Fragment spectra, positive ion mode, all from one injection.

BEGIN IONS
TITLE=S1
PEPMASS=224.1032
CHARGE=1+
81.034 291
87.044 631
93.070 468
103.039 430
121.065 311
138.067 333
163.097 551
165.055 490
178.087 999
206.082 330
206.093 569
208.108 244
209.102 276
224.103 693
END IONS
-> Ion C10H14N3O3+, likely [M+H]+ of C10H13N3O3; structure open. Confidence 0.81. tR 36 s.
Fragment ions: 81.034 = C5H5O+ (loss of C5H9N3O2); 87.044 = C4H7O2+ (loss of C6H7N3O); 93.070 = C7H9+ (loss of C3H5N3O3); 103.039 = C4H7O3+ (loss of C6H7N3); 121.065 = C8H9O+ (loss of C2H5N3O2); 138.067 = C6H8N3O+ (loss of C4H6O2); 165.055 = C9H9O3+ (loss of CH5N3); 206.093 = C10H12N3O2+ (loss of H2O); 224.103 = C10H14N3O3+ (precursor)

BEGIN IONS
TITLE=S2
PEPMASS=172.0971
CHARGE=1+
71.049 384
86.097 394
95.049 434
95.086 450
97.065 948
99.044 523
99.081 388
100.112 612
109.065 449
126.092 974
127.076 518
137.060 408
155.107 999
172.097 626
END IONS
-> Ion formula C8H14NO3+; adduct and structure open. Confidence 0.99. tR 37 s.
Fragment ions: 71.049 = C4H7O+ (loss of C4H7NO2); 86.097 = C5H12N+ (loss of C3H2O3); 95.049 = C6H7O+ (loss of C2H7NO2); 95.086 = C7H11+ (loss of CH3NO3); 97.065 = C6H9O+ (loss of C2H5NO2); 99.044 = C5H7O2+ (loss of C3H7NO); 99.081 = C6H11O+ (loss of C2H3NO2); 100.112 = C6H14N+ (loss of C2O3); 109.065 = C7H9O+ (loss of CH5NO2); 126.092 = C7H12NO+ (loss of CH2O2); 127.076 = C7H11O2+ (loss of CH3NO); 137.060 = C8H9O2+ (loss of H2O + NH3); 172.097 = C8H14NO3+ (precursor)

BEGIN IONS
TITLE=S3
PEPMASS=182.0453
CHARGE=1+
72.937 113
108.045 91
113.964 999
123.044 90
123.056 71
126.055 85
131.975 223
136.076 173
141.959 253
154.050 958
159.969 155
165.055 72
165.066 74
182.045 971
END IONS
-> Best ion formula, uncertain: C8H8NO4+. tR 39 s.

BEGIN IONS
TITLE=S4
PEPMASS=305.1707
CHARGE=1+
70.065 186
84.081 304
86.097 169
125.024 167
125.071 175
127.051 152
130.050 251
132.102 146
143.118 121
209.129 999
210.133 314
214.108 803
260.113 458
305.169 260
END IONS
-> Losses from the precursor: C2H7N to 260.113, C3H9NO2 to 214.108, C6H10O5 to 143.118. Low-mass fragments fit 143.118 C7H15N2O+, 132.102 C6H14NO2+, 130.050 C5H8NO3+, 127.051 C5H7N2O2+, 125.071 C6H9N2O+, 86.097 C5H12N+, 84.081 C5H10N+, 70.065 C4H8N+. Ranked ion formulas (unconfirmed): C13H25N2O6+ 0.49. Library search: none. tR 39 s.

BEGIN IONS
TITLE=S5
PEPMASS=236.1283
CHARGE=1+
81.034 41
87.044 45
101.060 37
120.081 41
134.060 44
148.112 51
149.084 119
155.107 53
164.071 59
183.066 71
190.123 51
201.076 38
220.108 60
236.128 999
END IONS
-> Ion C13H18NO3+, likely [M+H]+ of C13H17NO3; structure open. Confidence 0.84. tR 42 s.
Fragment ions: 81.034 = C5H5O+ (loss of C8H13NO2); 87.044 = C4H7O2+ (loss of C9H11NO); 101.060 = C5H9O2+ (loss of C8H9NO); 120.081 = C8H10N+ (loss of C5H8O3); 134.060 = C8H8NO+ (loss of C5H10O2); 148.112 = C10H14N+ (loss of C3H4O3); 149.084 = C9H11NO+•; 155.107 = C9H15O2+ (loss of C4H3NO); 164.071 = C9H10NO2+ (loss of C4H8O); 190.123 = C12H16NO+ (loss of CH2O2); 236.128 = C13H18NO3+ (precursor)

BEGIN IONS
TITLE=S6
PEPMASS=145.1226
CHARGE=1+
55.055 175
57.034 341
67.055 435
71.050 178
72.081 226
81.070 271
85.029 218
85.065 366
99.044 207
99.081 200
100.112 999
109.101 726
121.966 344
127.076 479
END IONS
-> Losses from the precursor: 2 H2O to 109.101, C2H6O to 99.081. Low-mass fragments fit 100.112 C6H14N+, 99.081 C6H11O+, 85.065 C5H9O+, 72.081 C4H10N+, 71.050 C4H7O+, 57.034 C3H5O+, 55.055 C4H7+. No formula scored well. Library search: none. tR 46 s.

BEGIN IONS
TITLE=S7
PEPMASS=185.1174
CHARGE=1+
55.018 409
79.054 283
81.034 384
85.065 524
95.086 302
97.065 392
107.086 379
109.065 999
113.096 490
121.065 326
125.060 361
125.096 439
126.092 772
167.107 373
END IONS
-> Ion C10H17O3+, likely [M+H]+ of C10H16O3; structure open. Confidence 0.77. tR 47 s.
Fragment ions: 55.018 = C3H3O+ (loss of C7H14O2); 79.054 = C6H7+ (loss of C4H10O3); 81.034 = C5H5O+ (loss of C5H12O2); 85.065 = C5H9O+ (loss of C5H8O2); 95.086 = C7H11+ (loss of C3H6O3); 97.065 = C6H9O+ (loss of C4H8O2); 107.086 = C8H11+ (loss of C2H6O3); 109.065 = C7H9O+ (loss of C3H8O2); 113.096 = C7H13O+ (loss of C3H4O2); 121.065 = C8H9O+ (loss of C2H8O2); 125.060 = C7H9O2+ (loss of C3H8O); 125.096 = C8H13O+ (loss of C2H4O2); 167.107 = C10H15O2+ (loss of H2O)

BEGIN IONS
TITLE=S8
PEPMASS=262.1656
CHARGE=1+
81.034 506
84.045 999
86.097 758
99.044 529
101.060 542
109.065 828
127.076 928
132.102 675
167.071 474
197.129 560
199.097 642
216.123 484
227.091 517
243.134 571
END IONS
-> Losses from the precursor: C2H6O to 216.123. Ranked ion formulas (unconfirmed): C12H24NO5+ 0.51. If C12H24NO5+: peaks explained: 216.123 C10H18NO4+, 199.097 C10H15O4+, 167.071 C9H11O3+, 127.076 C7H11O2+, 109.065 C7H9O+, 101.060 C5H9O2+, 99.044 C5H7O2+, 81.034 C5H5O+. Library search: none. tR 47 s.

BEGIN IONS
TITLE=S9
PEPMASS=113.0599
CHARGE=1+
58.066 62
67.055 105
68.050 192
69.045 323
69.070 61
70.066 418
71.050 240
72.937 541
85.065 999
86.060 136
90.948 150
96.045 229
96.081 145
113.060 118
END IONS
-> Losses from the precursor: CO to 85.065, C2H2O to 71.050, CH2O2 to 67.055. Low-mass fragments fit 85.065 C5H9O+, 71.050 C4H7O+, 69.070 C5H9+, 69.045 C3H5N2+, 68.050 C4H6N+, 67.055 C5H7+. No formula scored well. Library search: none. tR 49 s.

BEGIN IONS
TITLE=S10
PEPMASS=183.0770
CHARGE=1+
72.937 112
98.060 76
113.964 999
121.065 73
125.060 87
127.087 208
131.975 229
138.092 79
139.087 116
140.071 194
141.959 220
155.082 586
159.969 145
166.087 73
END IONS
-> Ion formula C8H11N2O3+; adduct and structure open. Another ion of the same compound would help confirm this. Much of the strong signal is not assigned to this ion. tR 49 s.

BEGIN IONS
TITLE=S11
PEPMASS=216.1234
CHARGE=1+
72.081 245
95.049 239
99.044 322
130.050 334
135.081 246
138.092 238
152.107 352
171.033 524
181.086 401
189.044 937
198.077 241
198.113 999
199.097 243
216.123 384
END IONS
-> Ion C10H18NO4+, likely [M+H]+ of C10H17NO4; structure open. Confidence 0.90. tR 51 s.
Fragment ions: 72.081 = C4H10N+ (loss of C6H8O4); 95.049 = C6H7O+ (loss of C4H11NO3); 99.044 = C5H7O2+ (loss of C5H11NO2); 130.050 = C5H8NO3+ (loss of C5H10O); 135.081 = C9H11O+ (loss of CH7NO3); 138.092 = C8H12NO+ (loss of C2H6O3); 152.107 = C9H14NO+ (loss of CH2O2 + H2O); 181.086 = C10H13O3+ (loss of H2O + NH3); 198.113 = C10H16NO3+ (loss of H2O); 199.097 = C10H15O4+ (loss of NH3); 216.123 = C10H18NO4+ (precursor)

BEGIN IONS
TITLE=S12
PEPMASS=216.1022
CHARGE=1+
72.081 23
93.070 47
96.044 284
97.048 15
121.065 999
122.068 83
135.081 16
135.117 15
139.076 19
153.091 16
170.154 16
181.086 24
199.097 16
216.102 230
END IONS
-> Ion C13H14NO2+, likely [M+H]+ of C13H13NO2; structure open. Confidence 0.79. tR 54 s.
Fragment ions: 93.070 = C7H9+ (loss of C6H5NO2); 96.044 = C5H6NO+ (loss of C8H8O); 121.065 = C8H9O+ (loss of C5H5NO); 216.102 = C13H14NO2+ (precursor)

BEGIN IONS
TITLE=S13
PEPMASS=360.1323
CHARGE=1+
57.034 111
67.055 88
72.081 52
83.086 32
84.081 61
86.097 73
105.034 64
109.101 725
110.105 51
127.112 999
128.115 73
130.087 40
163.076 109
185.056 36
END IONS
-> Best ion formula, uncertain: C12H26NO9S+. Another ion of the same compound would help confirm this. Confidence 0.53. tR 55 s.
Fragment ions: 57.034 = C3H5O+; 67.055 = C5H7+; 105.034 = C7H5O+; 109.101 = C8H13+; 127.112 = C8H15O+; 163.076 = C10H11O2+ (loss of C2H15NO7S)

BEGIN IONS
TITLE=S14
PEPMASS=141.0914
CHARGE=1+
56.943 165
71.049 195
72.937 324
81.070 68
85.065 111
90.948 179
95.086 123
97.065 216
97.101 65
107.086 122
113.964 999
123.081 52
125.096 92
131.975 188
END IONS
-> Ion C8H13O2+, likely [M+H]+ of C8H12O2; structure open. Much of the strong signal is not assigned to this ion. tR 55 s.

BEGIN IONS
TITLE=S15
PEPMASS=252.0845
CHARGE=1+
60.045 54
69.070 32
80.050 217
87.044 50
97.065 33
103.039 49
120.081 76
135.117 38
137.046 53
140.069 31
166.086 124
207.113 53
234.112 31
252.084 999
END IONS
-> Best ion formula, uncertain: C10H15NNaO5+. Another ion of the same compound would help confirm this. Confidence 0.73. tR 56 s.
Fragment ions: 60.045 = C2H6NO+ (loss of C8H9NaO4); 69.070 = C5H9+ (loss of C5H6NNaO5); 80.050 = C5H6N+ (loss of C5H9NaO5); 87.044 = C4H7O2+ (loss of C6H8NNaO3); 97.065 = C6H9O+ (loss of C4H6NNaO4); 103.039 = C4H7O3+ (loss of C6H8NNaO2); 120.081 = C8H10N+ (loss of C2H5NaO5); 140.069 = C5H11NNaO2+ (loss of C5H4O3); 166.086 = C9H12NO2+ (loss of CH3NaO3); 252.084 = C10H15NNaO5+ (precursor)

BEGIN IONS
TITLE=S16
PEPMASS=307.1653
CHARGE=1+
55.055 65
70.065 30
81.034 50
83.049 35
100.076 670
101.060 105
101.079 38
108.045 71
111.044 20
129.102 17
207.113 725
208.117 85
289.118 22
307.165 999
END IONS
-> Best ion formula, uncertain: C16H23N2O4+. Another ion of the same compound would help confirm this. Confidence 0.83. tR 61 s.
Fragment ions: 55.055 = C4H7+; 70.065 = C4H8N+; 81.034 = C5H5O+; 83.049 = C5H7O+; 100.076 = C5H10NO+; 101.060 = C5H9O2+; 108.045 = C6H6NO+ (loss of C10H17NO3); 207.113 = C11H15N2O2+ (loss of C5H8O2); 307.165 = C16H23N2O4+ (precursor)

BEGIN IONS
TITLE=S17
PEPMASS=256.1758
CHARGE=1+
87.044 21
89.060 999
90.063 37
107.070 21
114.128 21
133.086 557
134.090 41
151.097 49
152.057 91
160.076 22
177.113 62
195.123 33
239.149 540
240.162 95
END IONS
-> Likely pentaethylene glycol, OCCOCCOCCOCCOCCO (C10H22O6, [M+NH4]+). Confidence 0.90. tR 61 s.
Structure candidates for C10H22O6 [M+NH4]+, most likely first: 0.90 pentaethylene glycol, OCCOCCOCCOCCOCCO; 0.10 something else
Fragment ions: 89.060 = C4H9O2+ (piece *CCOCCO); 133.086 = C6H13O3+ (piece *CCOCCOCCO); 151.097 = C6H15O4+ (piece *OCCOCCOCCO); 177.113 = C8H17O4+ (piece *CCOCCOCCOCCO); 239.149 = C10H23O6+ (loss of NH3)

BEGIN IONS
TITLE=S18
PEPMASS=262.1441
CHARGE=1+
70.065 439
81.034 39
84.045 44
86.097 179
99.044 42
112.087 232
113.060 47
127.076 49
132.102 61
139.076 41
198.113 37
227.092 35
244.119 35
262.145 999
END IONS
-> Best ion formula, uncertain: C15H20NO3+. Confidence 0.81. tR 62 s.
Fragment ions: 70.065 = C4H8N+ (loss of C11H12O3); 81.034 = C5H5O+ (loss of C10H15NO2); 84.045 = C4H6NO+ (loss of C11H14O2); 86.097 = C5H12N+ (loss of C10H8O3); 99.044 = C5H7O2+ (loss of C10H13NO); 113.060 = C6H9O2+ (loss of C9H11NO); 127.076 = C7H11O2+ (loss of C8H9NO); 132.102 = C6H14NO2+ (loss of C9H6O); 139.076 = C8H11O2+ (loss of C7H9NO); 198.113 = C10H16NO3+ (loss of C5H4); 262.145 = C15H20NO3+ (precursor)

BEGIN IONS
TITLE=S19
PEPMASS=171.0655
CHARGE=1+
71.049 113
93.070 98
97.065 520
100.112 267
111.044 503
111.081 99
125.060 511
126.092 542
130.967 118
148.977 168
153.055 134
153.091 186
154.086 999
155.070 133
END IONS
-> Ion C8H11O4+, likely [M+H]+ of C8H10O4; structure open. Much of the strong signal is not assigned to this ion. tR 62 s.

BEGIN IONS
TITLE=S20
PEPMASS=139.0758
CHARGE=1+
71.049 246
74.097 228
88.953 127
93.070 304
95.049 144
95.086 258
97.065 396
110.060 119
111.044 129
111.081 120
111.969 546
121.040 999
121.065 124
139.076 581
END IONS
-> Ion formula C8H11O2+; adduct and structure open. This scan alone may not settle the call. tR 62 s.

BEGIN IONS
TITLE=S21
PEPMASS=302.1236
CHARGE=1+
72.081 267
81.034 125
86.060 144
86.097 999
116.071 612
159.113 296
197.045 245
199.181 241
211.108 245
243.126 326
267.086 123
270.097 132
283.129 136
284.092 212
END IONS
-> Best ion formula, uncertain: C13H20NO7+. This scan alone may not settle the call. Confidence 0.84. tR 63 s.
Structure candidates for C13H19NO7 [M+H]+, most likely first: 0.28 CCC1=C(C)C(=O)N(C2OC(CO)C(O)C(O)C2O)C1=O; 0.72 something else
Fragment ions: 72.081 = C4H10N+; 81.034 = C5H5O+; 86.060 = C4H8NO+; 86.097 = C5H12N+; 116.071 = C5H10NO2+ (loss of C8H10O5); 197.045 = C9H9O5+ (loss of C4H11NO2); 267.086 = C13H15O6+ (loss of H2O + NH3); 270.097 = C12H16NO6+ (loss of CH4O)

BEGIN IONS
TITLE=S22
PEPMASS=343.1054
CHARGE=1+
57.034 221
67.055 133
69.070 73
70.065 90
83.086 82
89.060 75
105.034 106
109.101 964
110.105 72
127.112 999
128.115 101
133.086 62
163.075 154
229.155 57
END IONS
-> Best ion formula, uncertain: C12H23O9S+. Another ion of the same compound would help confirm this. Confidence 0.71. tR 65 s.
Fragment ions: 57.034 = C3H5O+; 67.055 = C5H7+; 69.070 = C5H9+; 83.086 = C6H11+; 89.060 = C4H9O2+; 105.034 = C7H5O+; 109.101 = C8H13+; 127.112 = C8H15O+; 133.086 = C6H13O3+; 163.075 = C10H11O2+ (loss of C2H12O7S)

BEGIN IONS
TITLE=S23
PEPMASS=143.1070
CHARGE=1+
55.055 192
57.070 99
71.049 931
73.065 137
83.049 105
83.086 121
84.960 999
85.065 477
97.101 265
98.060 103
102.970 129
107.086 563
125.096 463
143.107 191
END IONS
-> Ion C8H15O2+, likely [M+H]+ of C8H14O2; structure open. Confidence 0.87. tR 66 s.
Fragment ions: 55.055 = C4H7+ (loss of C4H8O2); 57.070 = C4H9+ (loss of C4H6O2); 71.049 = C4H7O+ (loss of C4H8O); 73.065 = C4H9O+ (loss of C4H6O); 83.049 = C5H7O+ (loss of C3H8O); 83.086 = C6H11+ (loss of C2H4O2); 85.065 = C5H9O+ (loss of C3H6O); 97.101 = C7H13+ (loss of CH2O2); 107.086 = C8H11+ (loss of 2 H2O); 125.096 = C8H13O+ (loss of H2O); 143.107 = C8H15O2+ (precursor)

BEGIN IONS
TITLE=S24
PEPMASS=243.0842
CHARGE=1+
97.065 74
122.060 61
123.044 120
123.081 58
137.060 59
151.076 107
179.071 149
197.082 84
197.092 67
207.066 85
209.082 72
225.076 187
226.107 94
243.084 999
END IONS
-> Low-mass fragments fit 122.060 C7H8NO+, 97.065 C6H9O+. No formula scored well. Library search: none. tR 67 s.

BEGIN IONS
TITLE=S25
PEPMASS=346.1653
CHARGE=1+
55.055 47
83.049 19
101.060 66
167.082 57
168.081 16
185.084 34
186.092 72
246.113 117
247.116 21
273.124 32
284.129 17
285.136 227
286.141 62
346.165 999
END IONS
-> Ion formula C19H24NO5+; adduct and structure open. This scan alone may not settle the call. Confidence 0.90. tR 71 s.
Fragment ions: 55.055 = C4H7+; 83.049 = C5H7O+; 101.060 = C5H9O2+; 168.081 = C12H10N+ (loss of C7H14O5); 185.084 = C12H11NO+•; 186.092 = C12H12NO+ (loss of C7H12O4); 246.113 = C14H16NO3+ (loss of C5H8O2); 284.129 = C17H18NO3+ (loss of C2H6O2); 285.136 = C17H19NO3+•; 346.165 = C19H24NO5+ (precursor)

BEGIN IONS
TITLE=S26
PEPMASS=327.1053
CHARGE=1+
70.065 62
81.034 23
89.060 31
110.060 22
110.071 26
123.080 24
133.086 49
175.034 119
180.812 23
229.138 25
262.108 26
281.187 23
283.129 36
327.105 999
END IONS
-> Low-mass fragments fit 133.086 C6H13O3+, 110.071 C5H8N3+, 110.060 C6H8NO+, 89.060 C4H9O2+, 81.034 C5H5O+, 70.065 C4H8N+. Ranked ion formulas (unconfirmed): C11H15N6O6+ 0.13. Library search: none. tR 73 s.

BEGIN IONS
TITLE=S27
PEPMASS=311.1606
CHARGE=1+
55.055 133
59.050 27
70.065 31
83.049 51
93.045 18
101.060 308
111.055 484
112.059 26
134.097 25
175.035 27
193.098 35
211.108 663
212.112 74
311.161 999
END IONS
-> Ion formula C15H23N2O5+; adduct and structure open. Class: Carboxylic acids and derivatives. This scan alone may not settle the call. Confidence 0.93. tR 74 s.
Fragment ions: 55.055 = C4H7+; 59.050 = C3H7O+; 70.065 = C4H8N+; 83.049 = C5H7O+; 101.060 = C5H9O2+; 111.055 = C5H7N2O+; 175.035 = C5H7N2O5+ (loss of C10H16); 193.098 = C10H13N2O2+ (loss of C5H10O3); 211.108 = C10H15N2O3+ (loss of C5H8O2); 311.161 = C15H23N2O5+ (precursor)

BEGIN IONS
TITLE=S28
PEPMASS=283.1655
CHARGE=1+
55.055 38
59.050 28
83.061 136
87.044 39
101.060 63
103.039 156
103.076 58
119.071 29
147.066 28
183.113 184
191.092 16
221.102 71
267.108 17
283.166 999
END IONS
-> Best ion formula, uncertain: C14H23N2O4+. Another ion of the same compound would help confirm this. Confidence 0.83. tR 75 s.
Fragment ions: 55.055 = C4H7+; 59.050 = C3H7O+; 83.061 = C4H7N2+; 87.044 = C4H7O2+ (loss of C10H16N2O2); 101.060 = C5H9O2+ (loss of C9H14N2O2); 103.039 = C4H7O3+ (loss of C10H16N2O); 103.076 = C5H11O2+ (loss of C9H12N2O2); 119.071 = C5H11O3+ (loss of C9H12N2O); 147.066 = C6H11O4+ (loss of C8H12N2); 183.113 = C9H15N2O2+ (loss of C5H8O2); 283.166 = C14H23N2O4+ (precursor)

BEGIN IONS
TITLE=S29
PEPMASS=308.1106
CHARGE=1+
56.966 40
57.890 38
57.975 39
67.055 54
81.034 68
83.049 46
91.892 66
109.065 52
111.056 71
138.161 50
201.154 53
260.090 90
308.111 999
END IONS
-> Best ion formula, uncertain: C13H19NNaO6+. This scan alone may not settle the call. tR 79 s.

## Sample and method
Organism or sample type: Homo sapiens
Instrument: Q Exactive
Study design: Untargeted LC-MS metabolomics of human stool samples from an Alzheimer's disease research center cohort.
Material: stool
Dataset: U19 Stanford ADRC Samples
